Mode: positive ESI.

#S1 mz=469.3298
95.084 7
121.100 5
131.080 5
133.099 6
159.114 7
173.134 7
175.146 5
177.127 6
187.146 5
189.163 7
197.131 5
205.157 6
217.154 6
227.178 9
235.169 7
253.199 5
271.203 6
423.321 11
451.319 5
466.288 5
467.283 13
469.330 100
Composition C30H45O4+; not identified further. Estimated probability 0.98. tR 293 s.
Peak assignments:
- 469.330 precursor
- 451.319 C30H43O3+ loss of H2O
- 423.321 C29H43O2+ loss of CH2O2
- 271.203 C19H27O+ loss of C11H18O3
- 235.169 C15H23O2+
- 227.178 C17H23+
- 205.157 C14H21O+
- 197.131 C15H17+
- 189.163 C14H21+
- 187.146 C14H19+
- 177.127 C12H17O+
- 175.146 C13H19+
- 133.099 C10H13+
- 121.100 C9H13+
- 95.084 C7H11+

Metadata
Species: Homo sapiens
Acquired on: maXis
Method: maXis QTOF LC-MS
Data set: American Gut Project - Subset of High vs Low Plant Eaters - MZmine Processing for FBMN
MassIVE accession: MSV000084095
